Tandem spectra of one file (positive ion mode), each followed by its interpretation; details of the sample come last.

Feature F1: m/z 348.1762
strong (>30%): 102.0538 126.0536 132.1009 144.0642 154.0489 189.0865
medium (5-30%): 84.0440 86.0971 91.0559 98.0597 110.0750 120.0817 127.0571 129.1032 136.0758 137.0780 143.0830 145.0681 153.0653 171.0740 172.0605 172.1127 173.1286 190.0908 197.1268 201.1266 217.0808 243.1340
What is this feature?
[M+H]+ of C14H25N3O7; a weak lead is Ser-Glu-Ile, CCC(C)C(NC(=O)C(CCC(=O)O)NC(=O)C(N)CO)C(=O)O or something close to it. tR 1.0 min.
Annotated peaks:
m/z 243.1340 C11H19N2O4+
m/z 217.0808 C8H13N2O5+
m/z 197.1268 C10H17N2O2+
m/z 189.0865 C7H13N2O4+
m/z 173.1286 C8H17N2O2+
m/z 172.0605 C7H10NO4+
m/z 154.0489 C7H8NO3+
m/z 153.0653 C7H9N2O2+
m/z 144.0642 C6H10NO3+
m/z 136.0758 C8H10NO+
m/z 132.1009 C6H14NO2+
m/z 126.0536 C6H8NO2+
m/z 102.0538 C4H8NO2+
m/z 98.0597 C5H8NO+
m/z 86.0971 C5H12N+
m/z 84.0440 C4H6NO+
Structure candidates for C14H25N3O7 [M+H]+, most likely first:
Ser-Glu-Leu, CC(C)CC(NC(=O)C(CCC(=O)O)NC(=O)C(N)CO)C(=O)O (0.12)
Ser-Glu-Ile, CCC(C)C(NC(=O)C(CCC(=O)O)NC(=O)C(N)CO)C(=O)O (0.10)
something else (0.78)

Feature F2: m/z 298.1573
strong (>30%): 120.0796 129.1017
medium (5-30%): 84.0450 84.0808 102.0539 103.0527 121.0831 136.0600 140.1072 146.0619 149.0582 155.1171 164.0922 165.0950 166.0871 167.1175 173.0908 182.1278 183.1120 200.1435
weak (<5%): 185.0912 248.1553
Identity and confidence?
Low-mass fragments fit 140.1072 C8H14NO+, 120.0796 C8H10N+, 102.0539 C4H8NO2+, 84.0808 C5H10N+, 84.0450 C4H6NO+. Formula candidates: C14H24N3O2S+ (71% of fragment height). tR 1.0 min.

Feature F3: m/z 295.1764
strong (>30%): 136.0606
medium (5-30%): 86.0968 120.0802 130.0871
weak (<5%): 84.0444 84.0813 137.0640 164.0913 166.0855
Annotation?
Low-mass fragments fit 120.0802 C8H10N+, 86.0968 C5H12N+. tR 1.1 min.

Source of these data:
Organism: Mus musculus
Instrument: impact
Method: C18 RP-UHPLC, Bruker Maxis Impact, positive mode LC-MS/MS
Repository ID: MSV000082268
